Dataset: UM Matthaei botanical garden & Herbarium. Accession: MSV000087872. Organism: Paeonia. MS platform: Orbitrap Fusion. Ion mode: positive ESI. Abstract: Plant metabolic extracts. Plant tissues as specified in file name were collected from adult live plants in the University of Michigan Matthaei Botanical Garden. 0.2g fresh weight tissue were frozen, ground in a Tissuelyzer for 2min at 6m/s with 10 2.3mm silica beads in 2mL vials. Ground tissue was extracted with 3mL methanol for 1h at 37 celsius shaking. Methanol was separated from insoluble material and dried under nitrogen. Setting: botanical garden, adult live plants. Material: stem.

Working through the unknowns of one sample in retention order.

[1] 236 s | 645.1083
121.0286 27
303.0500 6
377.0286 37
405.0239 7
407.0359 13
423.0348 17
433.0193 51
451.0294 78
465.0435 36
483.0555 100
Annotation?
Mass differences fit C6H10O5 to 483.0555, C6H12O6 to 465.0435. Ranked ion formulas (unconfirmed): C29H25O17+ (score 0.88, explains 87%). The first would be C29H24O17 as [M+H]+. If C29H25O17+: fragment formulas: 483.0555 C23H15O12+, 465.0435 C23H13O11+, 423.0348 C21H11O10+, 303.0500 C15H11O7+, 121.0286 C7H5O2+. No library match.

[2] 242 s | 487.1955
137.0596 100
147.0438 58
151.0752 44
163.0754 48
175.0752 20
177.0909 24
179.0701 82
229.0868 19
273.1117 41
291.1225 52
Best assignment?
Ion formula probably C26H31O9+.
Annotated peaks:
  137.0596 = C8H9O2+
  147.0438 = C9H7O2+
  151.0752 = C9H11O2+
  163.0754 = C10H11O2+
  175.0752 = C11H11O2+
  177.0909 = C11H13O2+
  179.0701 = C10H11O3+
  229.0868 = C14H13O3+
  273.1117 = C16H17O4+
  291.1225 = C16H19O5+

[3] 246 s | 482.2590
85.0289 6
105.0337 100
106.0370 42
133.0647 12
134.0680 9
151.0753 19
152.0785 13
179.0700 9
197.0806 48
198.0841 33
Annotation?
Likely formula C21H36O11 ([M+NH4]+, ion C21H40NO11+). This scan alone may not settle the call.
Annotated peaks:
  85.0289 = C4H5O2+
  105.0337 = C7H5O+
  133.0647 = C9H9O+
  151.0753 = C9H11O2+
  179.0700 = C10H11O3+
  197.0806 = C10H13O4+

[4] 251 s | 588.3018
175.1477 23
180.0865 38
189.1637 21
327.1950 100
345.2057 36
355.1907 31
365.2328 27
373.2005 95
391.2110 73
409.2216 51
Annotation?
Composition C28H46NO12+; not identified further.
Annotated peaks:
  175.1477 = C13H19+
  180.0865 = C6H14NO5+
  189.1637 = C14H21+
  345.2057 = C21H29O4+
  365.2328 = C21H33O5+
  391.2110 = C22H31O6+
  409.2216 = C22H33O7+

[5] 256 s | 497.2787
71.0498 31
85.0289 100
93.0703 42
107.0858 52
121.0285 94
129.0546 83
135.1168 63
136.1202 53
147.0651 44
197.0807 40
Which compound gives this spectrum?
Low-mass fragments fit 135.1168 C10H15+, 107.0858 C8H11+, 93.0703 C7H9+, 85.0289 C4H5O2+, 71.0498 C4H7O+. No formula scored well. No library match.

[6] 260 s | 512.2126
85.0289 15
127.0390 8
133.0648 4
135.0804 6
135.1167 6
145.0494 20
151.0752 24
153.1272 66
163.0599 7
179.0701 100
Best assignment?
Ion formula probably C24H34NO11+.
Ranked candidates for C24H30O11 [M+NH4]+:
  CC12CC3(O)OC(O1)C1(COC(=O)c4ccccc4)C3CC21OC1OC(CO)C(O)C(CO)C1O 0.14
  COC12CC3(C)OC(O1)C1(COC(=O)c4ccccc4)C2CC31OC1OC(CO)C(O)C(O)C1O 0.09
  COC1OC2(C)CC(=O)C3CC2(OC2OC(CO)C(O)C(O)C2O)C13COC(=O)c1ccccc1 0.04
  something else 0.73
Annotated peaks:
  85.0289 = C4H5O2+
  127.0390 = C6H7O3+
  133.0648 = C9H9O+
  135.0804 = C9H11O+
  135.1167 = C10H15+
  145.0494 = C6H9O4+
  151.0752 = C9H11O2+
  153.1272 = C10H17O+
  163.0599 = C6H11O5+
  179.0701 = C10H11O3+

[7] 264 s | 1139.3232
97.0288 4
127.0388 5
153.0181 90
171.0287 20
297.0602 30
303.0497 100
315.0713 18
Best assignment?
Composition C54H59O27+; not identified further. This scan alone may not settle the call.
Annotated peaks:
  127.0388 = C6H7O3+
  153.0181 = C7H5O4+
  171.0287 = C7H7O5+
  297.0602 = C13H13O8+
  303.0497 = C15H11O7+
  315.0713 = C13H15O9+

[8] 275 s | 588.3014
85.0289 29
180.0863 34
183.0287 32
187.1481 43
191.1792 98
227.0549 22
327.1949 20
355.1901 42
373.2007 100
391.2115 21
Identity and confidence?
Composition C28H46NO12+; not identified further.
Annotated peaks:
  85.0289 = C4H5O2+
  180.0863 = C6H14NO5+
  183.0287 = C8H7O5+
  187.1481 = C14H19+
  191.1792 = C14H23+
  227.0549 = C10H11O6+
  391.2115 = C22H31O6+

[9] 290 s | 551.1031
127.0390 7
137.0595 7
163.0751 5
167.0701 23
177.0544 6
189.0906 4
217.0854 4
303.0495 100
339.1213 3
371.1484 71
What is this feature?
[M+H]+ of C24H22O15; a weak lead is Quercetin 3-O-malonylglucoside, O=C(O)CC(=O)OCC1OC(Oc2c(-c3ccc(O)c(O)c3)oc3cc(O)cc(O)c3c2=O)C(O)C(O)C1O or something close to it.
Ranked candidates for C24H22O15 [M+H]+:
  Quercetin 3-O-malonylglucoside, O=C(O)CC(=O)OCC1OC(Oc2c(-c3ccc(O)c(O)c3)oc3cc(O)cc(O)c3c2=O)C(O)C(O)C1O 0.32
  something else 0.68
Annotated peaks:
  127.0390 = C6H7O3+
  137.0595 = C8H9O2+
  163.0751 = C10H11O2+
  167.0701 = C9H11O3+
  177.0544 = C10H9O3+
  189.0906 = C12H13O2+
  217.0854 = C13H13O3+
  303.0495 = C15H11O7+

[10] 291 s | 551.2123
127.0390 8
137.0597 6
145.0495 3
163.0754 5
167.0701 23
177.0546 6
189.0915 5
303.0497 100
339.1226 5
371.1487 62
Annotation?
Likely formula C27H34O12 ([M+H]+, ion C27H35O12+).
Annotated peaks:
  127.0390 = C6H7O3+
  137.0597 = C8H9O2+
  163.0754 = C10H11O2+
  167.0701 = C9H11O3+
  177.0546 = C10H9O3+
  189.0915 = C12H13O2+
  303.0497 = C15H11O7+
  339.1226 = C20H19O5+
  371.1487 = C21H23O6+

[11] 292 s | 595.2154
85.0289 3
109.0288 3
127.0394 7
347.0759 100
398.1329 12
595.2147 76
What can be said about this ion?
Ion formula probably C30H36NaO11+.
Annotated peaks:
  127.0394 = C6H7O3+
  398.1329 = C20H23NaO7+•
  595.2147 = precursor

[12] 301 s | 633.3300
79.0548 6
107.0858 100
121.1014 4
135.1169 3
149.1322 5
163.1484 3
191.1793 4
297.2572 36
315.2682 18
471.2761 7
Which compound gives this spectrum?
Low-mass fragments fit 149.1322 C11H17+, 107.0858 C8H11+, 79.0548 C6H7+. Ranked ion formulas (unconfirmed): C34H49O11+ (score 0.15, explains 97%). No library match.

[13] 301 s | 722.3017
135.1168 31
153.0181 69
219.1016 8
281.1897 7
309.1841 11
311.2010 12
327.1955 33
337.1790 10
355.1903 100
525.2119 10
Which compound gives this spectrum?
Ion formula probably C35H48NO15+.
Ranked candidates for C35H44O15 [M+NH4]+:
  Fischeroside B, CC(=O)OC12CC(C)C3(O)C(C=C(COC4OC(COC(=O)c5cc(O)c(O)c(O)c5)C(O)C(O)C4O)CC4(O)C(=O)C(C)=CC43)C1C2(C)C 0.33
  something else 0.67
Annotated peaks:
  135.1168 = C10H15+
  153.0181 = C7H5O4+
  219.1016 = C13H15O3+
  281.1897 = C20H25O+
  309.1841 = C21H25O2+
  311.2010 = C21H27O2+
  327.1955 = C21H27O3+
  337.1790 = C22H25O3+
  355.1903 = C22H27O4+
  525.2119 = C29H33O9+

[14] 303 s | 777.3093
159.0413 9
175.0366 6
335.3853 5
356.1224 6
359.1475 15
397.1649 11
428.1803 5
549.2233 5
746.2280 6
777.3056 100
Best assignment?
Likely formula C40H50O14 ([M+Na]+, ion C40H50NaO14+). This scan alone may not settle the call.
Ranked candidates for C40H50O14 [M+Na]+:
  COc1cc(C(O)C(CO)Oc2ccc(CC(CO)C(CO)Cc3ccc(OC(CO)C(O)c4ccc(O)c(OC)c4)c(OC)c3)cc2OC)ccc1O 0.32
  something else 0.68
Annotated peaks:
  159.0413 = C8H8NaO2+
  175.0366 = C8H8NaO3+
  356.1224 = C18H21NaO6+•
  397.1649 = C23H25O6+
  428.1803 = C22H29NaO7+•
  549.2233 = C33H34NaO6+
  777.3056 = precursor

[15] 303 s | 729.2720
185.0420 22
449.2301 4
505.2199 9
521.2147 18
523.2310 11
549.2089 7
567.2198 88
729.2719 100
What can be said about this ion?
Likely formula C35H46O15 ([M+Na]+, ion C35H46NaO15+).
Annotated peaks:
  185.0420 = C6H10NaO5+
  449.2301 = C26H34NaO5+
  505.2199 = C28H34NaO7+
  521.2147 = C28H34NaO8+
  549.2089 = C29H34NaO9+
  567.2198 = C29H36NaO10+
  729.2719 = precursor

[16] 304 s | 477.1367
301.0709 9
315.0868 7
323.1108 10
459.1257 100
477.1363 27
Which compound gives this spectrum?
Ion formula probably C23H25O11+. This scan alone may not settle the call.

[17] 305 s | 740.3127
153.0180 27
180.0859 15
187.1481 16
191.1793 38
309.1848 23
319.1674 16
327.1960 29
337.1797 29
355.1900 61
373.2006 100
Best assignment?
Ion formula probably C35H50NO16+. Another ion of the same compound would help confirm this.
Annotated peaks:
  153.0180 = C7H5O4+
  180.0859 = C6H14NO5+
  187.1481 = C14H19+
  191.1793 = C14H23+
  309.1848 = C21H25O2+
  327.1960 = C21H27O3+
  337.1797 = C22H25O3+
  355.1900 = C22H27O4+
  373.2006 = C22H29O5+

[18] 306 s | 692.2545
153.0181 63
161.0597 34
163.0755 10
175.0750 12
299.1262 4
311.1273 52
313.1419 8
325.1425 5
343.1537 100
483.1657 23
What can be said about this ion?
Ion formula probably C33H42NO15+.
Annotated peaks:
  153.0181 = C7H5O4+
  161.0597 = C10H9O2+
  163.0755 = C10H11O2+
  175.0750 = C11H11O2+
  311.1273 = C19H19O4+
  325.1425 = C20H21O4+
  343.1537 = C20H23O5+
  483.1657 = C26H27O9+

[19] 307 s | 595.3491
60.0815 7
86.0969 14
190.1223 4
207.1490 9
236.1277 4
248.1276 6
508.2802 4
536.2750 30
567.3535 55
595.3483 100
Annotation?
Ion formula probably C33H47N4O6+.
Annotated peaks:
  60.0815 = C3H10N+
  86.0969 = C5H12N+
  190.1223 = C12H16NO+
  207.1490 = C12H19N2O+
  236.1277 = C13H18NO3+
  248.1276 = C14H18NO3+
  508.2802 = C29H38N3O5+ (loss of C4H9NO)
  536.2750 = C30H38N3O6+ (loss of C3H9N)
  567.3535 = C32H47N4O5+ (loss of CO)
  595.3483 = precursor

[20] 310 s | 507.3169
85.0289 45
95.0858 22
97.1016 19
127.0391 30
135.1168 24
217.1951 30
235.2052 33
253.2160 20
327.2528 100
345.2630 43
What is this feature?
Ion formula probably C25H47O10+.
Annotated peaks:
  85.0289 = C4H5O2+
  95.0858 = C7H11+
  97.1016 = C7H13+
  127.0391 = C6H7O3+
  135.1168 = C10H15+
  217.1951 = C16H25+
  235.2052 = C16H27O+
  253.2160 = C16H29O2+
  327.2528 = C19H35O4+
  345.2630 = C19H37O5+

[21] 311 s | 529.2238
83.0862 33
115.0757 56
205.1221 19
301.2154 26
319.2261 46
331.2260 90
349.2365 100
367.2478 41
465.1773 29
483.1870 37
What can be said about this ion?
Low-mass fragments fit 115.0757 C6H11O2+, 83.0862 C6H11+. No formula scored well. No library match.

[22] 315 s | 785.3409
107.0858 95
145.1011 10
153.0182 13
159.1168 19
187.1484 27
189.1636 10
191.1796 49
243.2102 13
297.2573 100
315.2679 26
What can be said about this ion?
Low-mass fragments fit 159.1168 C12H15+, 145.1011 C11H13+, 107.0858 C8H11+. No formula scored well. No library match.

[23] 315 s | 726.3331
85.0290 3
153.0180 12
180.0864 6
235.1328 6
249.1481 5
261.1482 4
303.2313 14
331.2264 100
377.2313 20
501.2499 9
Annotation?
Ranked ion formulas (unconfirmed): C35H52NO15+ (score 0.69, explains 97%). The first would be C35H48O15 as [M+NH4]+. If C35H52NO15+: main product ions: 501.2499 C28H37O8+, 377.2313 C22H33O5+, 331.2264 C21H31O3+, 303.2313 C20H31O2+, 249.1481 C15H21O3+, 235.1328 C14H19O3+, 180.0864 C6H14NO5+, 153.0180 C7H5O4+. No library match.

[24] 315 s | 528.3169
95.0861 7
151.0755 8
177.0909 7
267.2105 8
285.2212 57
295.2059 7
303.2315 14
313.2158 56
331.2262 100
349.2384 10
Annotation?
Likely formula C27H42O9 ([M+NH4]+, ion C27H46NO9+).
Annotated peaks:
  95.0861 = C7H11+
  151.0755 = C9H11O2+
  177.0909 = C11H13O2+
  267.2105 = C20H27+
  285.2212 = C20H29O+
  303.2315 = C20H31O2+
  331.2262 = C21H31O3+
  349.2384 = C21H33O4+

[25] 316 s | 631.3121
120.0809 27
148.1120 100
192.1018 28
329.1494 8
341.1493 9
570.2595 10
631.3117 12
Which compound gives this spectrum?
Likely formula C35H42N4O7 ([M+H]+, ion C35H43N4O7+).
Annotated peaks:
  120.0809 = C8H10N+
  148.1120 = C10H14N+
  192.1018 = C11H14NO2+
  329.1494 = C18H21N2O4+
  341.1493 = C19H21N2O4+
  570.2595 = C33H36N3O6+ (loss of C2H7NO)
  631.3117 = precursor

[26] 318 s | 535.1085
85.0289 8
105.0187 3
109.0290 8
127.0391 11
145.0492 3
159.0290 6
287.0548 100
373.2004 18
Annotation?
[M+H]+ of C24H22O14; probably UNII-Y21Y84KXUM, O=C(O)CC(=O)OCC1OC(Oc2c(-c3ccc(O)cc3)oc3cc(O)cc(O)c3c2=O)C(O)C(O)C1O or a near isomer.
Ranked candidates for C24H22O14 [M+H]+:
  UNII-Y21Y84KXUM, O=C(O)CC(=O)OCC1OC(Oc2c(-c3ccc(O)cc3)oc3cc(O)cc(O)c3c2=O)C(O)C(O)C1O 0.74
  something else 0.26
Annotated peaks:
  85.0289 = C4H5O2+
  109.0290 = C6H5O2+
  127.0391 = C6H7O3+
  159.0290 = C6H7O5+
  287.0548 = C15H11O6+

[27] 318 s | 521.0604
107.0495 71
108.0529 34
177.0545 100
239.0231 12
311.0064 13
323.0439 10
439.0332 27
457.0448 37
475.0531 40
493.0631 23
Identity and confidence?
Mass differences fit CH2O2 + H2O to 457.0448. Low-mass fragments fit 107.0495 C7H7O+. No formula scored well. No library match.

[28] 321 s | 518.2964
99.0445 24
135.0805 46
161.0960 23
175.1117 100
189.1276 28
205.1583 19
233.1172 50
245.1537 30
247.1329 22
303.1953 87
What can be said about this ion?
Low-mass fragments fit 99.0445 C5H7O2+. No formula scored well. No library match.

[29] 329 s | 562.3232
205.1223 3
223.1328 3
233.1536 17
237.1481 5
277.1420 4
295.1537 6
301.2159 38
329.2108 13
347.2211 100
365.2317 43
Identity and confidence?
Likely formula C27H44O11 ([M+NH4]+, ion C27H48NO11+). Much of the strong signal is not assigned to this ion.

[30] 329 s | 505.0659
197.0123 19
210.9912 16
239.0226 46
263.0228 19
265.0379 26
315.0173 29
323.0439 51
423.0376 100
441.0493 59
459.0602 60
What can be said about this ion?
Mass differences fit CH2O2 to 459.0602, CH2O2 + H2O to 441.0493. Ranked ion formulas (unconfirmed): C20H17N4O10S+ (score 0.24, explains 100%). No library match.

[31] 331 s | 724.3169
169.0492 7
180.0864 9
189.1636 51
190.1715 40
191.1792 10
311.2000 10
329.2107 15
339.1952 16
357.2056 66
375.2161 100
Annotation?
Ranked ion formulas (unconfirmed): C35H50NO15+ (score 0.69, explains 100%). The first would be C35H46O15 as [M+NH4]+. If C35H50NO15+: peaks explained: 375.2161 C22H31O5+, 357.2056 C22H29O4+, 339.1952 C22H27O3+, 329.2107 C21H29O3+, 311.2000 C21H27O2+, 191.1792 C14H23+, 189.1636 C14H21+, 180.0864 C6H14NO5+, 169.0492 C8H9O4+. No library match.

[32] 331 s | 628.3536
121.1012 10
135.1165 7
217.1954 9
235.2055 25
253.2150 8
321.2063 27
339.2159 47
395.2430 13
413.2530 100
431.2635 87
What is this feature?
Low-mass fragments fit 135.1165 C10H15+, 121.1012 C9H13+. No formula scored well. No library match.

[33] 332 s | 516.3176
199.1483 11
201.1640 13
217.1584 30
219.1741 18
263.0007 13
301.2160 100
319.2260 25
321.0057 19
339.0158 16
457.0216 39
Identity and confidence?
Ion formula probably C26H46NO9+. Much of the strong signal is not assigned to this ion.

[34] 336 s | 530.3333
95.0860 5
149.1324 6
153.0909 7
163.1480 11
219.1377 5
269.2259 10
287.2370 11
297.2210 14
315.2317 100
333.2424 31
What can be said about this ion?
Likely formula C27H44O9 ([M+NH4]+, ion C27H48NO9+). Much of the strong signal is not assigned to this ion.
